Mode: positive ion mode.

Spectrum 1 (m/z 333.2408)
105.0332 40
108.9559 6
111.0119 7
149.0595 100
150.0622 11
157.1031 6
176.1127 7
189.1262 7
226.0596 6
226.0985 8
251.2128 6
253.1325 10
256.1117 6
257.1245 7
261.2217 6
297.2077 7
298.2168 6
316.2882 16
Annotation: Best ion formula, uncertain: C21H33O3+. It comes off at 291 s.
Peaks: 261.2217 C18H29O+; 189.1262 C13H17O+; 149.0595 C9H9O2+; 105.0332 C7H5O+

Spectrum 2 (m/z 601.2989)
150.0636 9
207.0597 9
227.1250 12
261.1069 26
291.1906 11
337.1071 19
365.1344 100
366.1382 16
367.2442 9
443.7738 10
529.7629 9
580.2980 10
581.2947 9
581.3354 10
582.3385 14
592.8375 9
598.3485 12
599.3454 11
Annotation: Best ion formula, uncertain: C28H50KO11+. Another ion of the same compound would help confirm this. It comes off at 339 s.
Peaks: 367.2442 C21H35O5+; 365.1344 C17H26KO6+; 337.1071 C13H21O10+; 291.1906 C18H27O3+; 261.1069 C10H22KO5+; 227.1250 C12H19O4+

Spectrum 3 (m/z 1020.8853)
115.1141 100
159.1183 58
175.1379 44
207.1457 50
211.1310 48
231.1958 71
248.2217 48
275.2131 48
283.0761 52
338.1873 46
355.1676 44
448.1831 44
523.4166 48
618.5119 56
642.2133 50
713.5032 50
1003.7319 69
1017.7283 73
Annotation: Best ion formula, uncertain: C66H118NO6+. This scan alone may not settle the call. It comes off at 496 s.

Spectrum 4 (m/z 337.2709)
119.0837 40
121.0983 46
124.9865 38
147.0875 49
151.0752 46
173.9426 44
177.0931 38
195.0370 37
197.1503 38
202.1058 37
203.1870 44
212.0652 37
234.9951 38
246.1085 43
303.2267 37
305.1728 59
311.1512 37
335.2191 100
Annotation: Best ion formula, uncertain: C19H38NaO3+. Another ion of the same compound would help confirm this. It comes off at 309 s.

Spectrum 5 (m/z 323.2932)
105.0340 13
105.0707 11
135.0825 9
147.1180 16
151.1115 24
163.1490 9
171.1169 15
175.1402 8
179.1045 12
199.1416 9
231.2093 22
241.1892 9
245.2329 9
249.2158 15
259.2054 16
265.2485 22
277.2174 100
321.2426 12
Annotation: Best ion formula, uncertain: C21H39O2+. The call may need more than this one scan. Some main peaks are unassigned, so the spectrum may be mixed. It comes off at 438 s.

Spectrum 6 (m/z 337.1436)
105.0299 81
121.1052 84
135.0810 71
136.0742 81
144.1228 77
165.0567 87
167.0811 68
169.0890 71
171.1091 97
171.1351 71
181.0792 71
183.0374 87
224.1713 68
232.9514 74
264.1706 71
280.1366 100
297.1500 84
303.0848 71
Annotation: Best ion formula, uncertain: C19H22NaO4+. Another ion of the same compound would help confirm this. It comes off at 163 s.

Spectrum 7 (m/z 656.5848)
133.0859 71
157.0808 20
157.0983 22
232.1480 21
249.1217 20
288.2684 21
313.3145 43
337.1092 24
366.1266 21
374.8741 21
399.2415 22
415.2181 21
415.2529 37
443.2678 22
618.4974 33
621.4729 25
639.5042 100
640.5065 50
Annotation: Best ion formula, uncertain: C39H78NO6+. It comes off at 478 s.

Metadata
Organism: Homo sapiens
Acquired on: maXis
Material: skin swab
Project: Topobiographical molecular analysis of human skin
